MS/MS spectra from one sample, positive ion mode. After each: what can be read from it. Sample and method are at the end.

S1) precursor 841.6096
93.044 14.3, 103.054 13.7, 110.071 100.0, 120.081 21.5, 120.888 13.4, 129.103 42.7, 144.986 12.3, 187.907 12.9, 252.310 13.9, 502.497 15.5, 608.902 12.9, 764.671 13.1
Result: Not annotated. The spectrum may be mixed. RT 16.1 min. Collision energy 50.

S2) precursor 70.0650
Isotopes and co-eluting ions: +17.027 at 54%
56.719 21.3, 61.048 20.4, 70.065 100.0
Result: The ion is C4H8N+. Another ion of the same compound would help confirm this. RT 16.6 min. Collision energy 50.

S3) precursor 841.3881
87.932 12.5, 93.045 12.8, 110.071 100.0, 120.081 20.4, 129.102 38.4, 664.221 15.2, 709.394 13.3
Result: Unknown. The spectrum may be mixed. RT 16.1 min. Collision energy 50.

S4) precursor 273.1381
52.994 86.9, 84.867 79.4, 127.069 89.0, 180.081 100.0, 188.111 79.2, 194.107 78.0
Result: The ion is C19H17N2+. A better scan would help confirm this. Much of the strong signal is not assigned to this ion. The spectrum may be mixed. RT 17.2 min. Collision energy 50.

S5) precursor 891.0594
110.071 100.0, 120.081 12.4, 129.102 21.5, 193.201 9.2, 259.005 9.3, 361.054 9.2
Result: Unknown. The spectrum may be mixed. RT 16.2 min. Collision energy 50.

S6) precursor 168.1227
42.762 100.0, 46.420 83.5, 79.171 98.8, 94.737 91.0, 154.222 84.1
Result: The ion is C6H18NO4+. Another ion of the same compound would help confirm this. Much of the strong signal is not assigned to this ion. The spectrum may be mixed. RT 16.5 min. Collision energy 50.

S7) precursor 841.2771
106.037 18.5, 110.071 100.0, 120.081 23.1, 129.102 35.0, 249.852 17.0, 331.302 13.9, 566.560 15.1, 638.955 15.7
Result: Unknown. The spectrum may be mixed. RT 15.9 min. Collision energy 50.

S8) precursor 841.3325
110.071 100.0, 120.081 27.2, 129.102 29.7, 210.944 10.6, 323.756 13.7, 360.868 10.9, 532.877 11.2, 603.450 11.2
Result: Not annotated. The spectrum may be mixed. RT 16.8 min. Collision energy 50.

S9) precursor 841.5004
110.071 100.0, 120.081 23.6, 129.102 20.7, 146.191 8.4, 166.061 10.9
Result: Not annotated. RT 16.0 min. Collision energy 50.

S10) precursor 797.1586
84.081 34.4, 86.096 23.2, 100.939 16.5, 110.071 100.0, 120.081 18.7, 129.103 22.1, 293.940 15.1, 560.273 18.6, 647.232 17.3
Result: No confident match or formula. The spectrum may be mixed. RT 16.4 min. Collision energy 50.

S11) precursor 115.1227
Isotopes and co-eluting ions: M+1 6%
55.054 22.7 "C4H7+ (C2H8N2 lost)", 55.057 3.1, 70.065 5.4 "C4H8N+ (C2H7N lost)", 72.081 100.0 "C4H10N+ (C2H5N lost)", 115.123 7.0 "C6H15N2+ (precursor)"
Result: Likely formula C6H14N2 ([M+H]+, ion C6H15N2+). RT 17.6 min. Collision energy 50.
Chance of each structure for C6H14N2 [M+H]+: 2,4,5-trimethylimidazolidine, CC1NC(C)C(C)N1, p=0.05; 2-methyl-1,3-diazepane, CC1NCCCCN1, p=0.04; N'-ethenylbutane-1,4-diamine, C=CNCCCCN, p=0.04; 2-(aziridin-1-yl)-2-methylpropan-1-amine, CC(C)(CN)N1CC1, p=0.03; none of these, p=0.84

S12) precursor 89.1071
72.081 100.0 "C4H10N+ (NH3 lost)", 81.494 68.6
Result: Likely formula C4H12N2 ([M+H]+, ion C4H13N2+). Likely class: Organonitrogen compounds. A better scan would help confirm this. The spectrum may be mixed. RT 17.8 min. Collision energy 50.
Chance of each structure for C4H12N2 [M+H]+: Putrescine, NCCCCN, p=0.33; 1,1-Dimethylethylenediamine, CN(C)CCN, p=0.03; none of these, p=0.64

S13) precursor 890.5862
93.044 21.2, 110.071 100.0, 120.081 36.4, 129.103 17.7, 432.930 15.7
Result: No annotation. The spectrum may be mixed. RT 16.9 min. Collision energy 50.

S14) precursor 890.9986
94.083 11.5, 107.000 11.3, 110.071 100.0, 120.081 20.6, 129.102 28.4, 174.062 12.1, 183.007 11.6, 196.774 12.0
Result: Unknown. The spectrum may be mixed. RT 17.3 min. Collision energy 50.

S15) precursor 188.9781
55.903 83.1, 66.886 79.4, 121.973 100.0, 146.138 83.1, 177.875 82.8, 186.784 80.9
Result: Likely inorganic or metal-containing ion. The spectrum may be mixed. RT 16.3 min. Collision energy 50.

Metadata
MS platform: Thermo Orbitrap Exploris 240
Run details: run type: blank
Data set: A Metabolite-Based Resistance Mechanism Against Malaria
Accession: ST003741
